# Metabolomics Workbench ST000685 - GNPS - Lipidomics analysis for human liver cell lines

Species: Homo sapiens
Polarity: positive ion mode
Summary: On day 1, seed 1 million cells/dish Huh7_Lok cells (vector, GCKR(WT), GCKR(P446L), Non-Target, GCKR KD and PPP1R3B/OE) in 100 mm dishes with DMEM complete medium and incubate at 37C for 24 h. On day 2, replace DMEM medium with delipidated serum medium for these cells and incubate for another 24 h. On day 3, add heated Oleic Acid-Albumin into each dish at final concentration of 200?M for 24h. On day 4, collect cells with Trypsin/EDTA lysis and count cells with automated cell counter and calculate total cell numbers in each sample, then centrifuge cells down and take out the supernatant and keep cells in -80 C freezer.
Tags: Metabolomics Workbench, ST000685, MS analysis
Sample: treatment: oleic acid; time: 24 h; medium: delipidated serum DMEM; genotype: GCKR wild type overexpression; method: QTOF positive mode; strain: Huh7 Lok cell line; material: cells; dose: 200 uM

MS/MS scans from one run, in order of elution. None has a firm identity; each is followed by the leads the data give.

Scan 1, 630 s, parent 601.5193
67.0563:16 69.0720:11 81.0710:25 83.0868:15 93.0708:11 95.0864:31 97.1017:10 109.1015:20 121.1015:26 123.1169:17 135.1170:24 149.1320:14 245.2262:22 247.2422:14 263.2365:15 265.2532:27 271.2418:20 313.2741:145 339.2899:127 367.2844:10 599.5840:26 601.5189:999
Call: C39H69O4+; most likely C39H70O5 as [M+H-H2O]+. No structure assigned.
Assigned peaks: 601.5189: C39H69O4+ (precursor); 367.2844: C22H39O4+; 339.2899: C21H39O3+; 313.2741: C19H37O3+; 271.2418: C20H31+; 265.2532: C18H33O+; 263.2365: C18H31O+; 247.2422: C18H31+; 245.2262: C18H29+; 149.1320: C11H17+; 135.1170: C10H15+; 123.1169: C9H15+; 121.1015: C9H13+; 109.1015: C8H13+; 97.1017: C7H13+; 95.0864: C7H11+

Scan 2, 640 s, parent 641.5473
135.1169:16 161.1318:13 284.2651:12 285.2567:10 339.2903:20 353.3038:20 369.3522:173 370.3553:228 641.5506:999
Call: Best ion formula, uncertain: C42H73O4+.

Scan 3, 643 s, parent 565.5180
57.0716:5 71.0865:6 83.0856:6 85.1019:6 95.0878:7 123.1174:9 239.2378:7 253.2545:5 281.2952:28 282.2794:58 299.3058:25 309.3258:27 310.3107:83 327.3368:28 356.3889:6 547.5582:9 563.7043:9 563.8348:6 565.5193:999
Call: Best ion formula, uncertain: C36H69O4+. This spectrum alone may not be enough to confirm it.

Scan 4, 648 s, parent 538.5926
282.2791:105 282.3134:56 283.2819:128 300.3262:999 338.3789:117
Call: Formula candidates: C36H76NO+, score 0.84. Top candidate: [M+H]+ of C36H75NO. Assuming C36H76NO+: assigned ions: 338.3789 C23H48N+, 300.3262 C19H42NO+, 282.3134 C19H40N+.

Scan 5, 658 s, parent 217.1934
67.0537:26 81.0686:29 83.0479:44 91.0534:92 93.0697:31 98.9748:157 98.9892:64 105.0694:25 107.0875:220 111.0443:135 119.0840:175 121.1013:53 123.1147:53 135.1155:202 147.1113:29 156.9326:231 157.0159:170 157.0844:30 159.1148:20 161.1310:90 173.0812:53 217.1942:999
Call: Precursor loses C4H8 to 161.1310. Low-mass fragments fit 121.1013 C9H13+, 105.0694 C8H9+, 93.0697 C7H9+, 91.0534 C7H7+, 67.0537 C5H7+.

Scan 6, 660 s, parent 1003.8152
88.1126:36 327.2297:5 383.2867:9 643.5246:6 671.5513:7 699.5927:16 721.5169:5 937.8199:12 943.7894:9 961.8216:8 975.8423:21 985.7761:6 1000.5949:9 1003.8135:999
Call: Precursor loses C2H4O2 to 943.7894. Low-mass fragments fit 88.1126 C5H14N+.

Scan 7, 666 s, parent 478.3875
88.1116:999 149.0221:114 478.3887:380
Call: Best ion formula, uncertain: C29H52NO4+.
Assigned peaks: 478.3887: C29H52NO4+ (precursor); 149.0221: C8H5O3+; 88.1116: C5H14N+

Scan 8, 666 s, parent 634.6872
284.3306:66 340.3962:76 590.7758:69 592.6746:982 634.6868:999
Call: Precursor loses C2H2O to 592.6746. Formula candidates: C43H88NO+, score 0.63. Assuming C43H88NO+: main product ions: 592.6746 C41H86N+, 284.3306 C19H42N+.

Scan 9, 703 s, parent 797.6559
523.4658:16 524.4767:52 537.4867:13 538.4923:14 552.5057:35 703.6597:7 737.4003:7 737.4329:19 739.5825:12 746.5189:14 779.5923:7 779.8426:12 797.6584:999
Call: Best ion formula, uncertain: C53H90KO2+. This ion alone may not settle the call.

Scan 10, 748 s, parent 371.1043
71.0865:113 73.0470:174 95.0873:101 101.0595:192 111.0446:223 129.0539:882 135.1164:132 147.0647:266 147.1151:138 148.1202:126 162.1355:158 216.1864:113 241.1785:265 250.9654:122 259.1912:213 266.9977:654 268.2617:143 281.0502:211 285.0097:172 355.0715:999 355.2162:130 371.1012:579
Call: Low-mass fragments fit 135.1164 C10H15+, 111.0446 C6H7O2+.
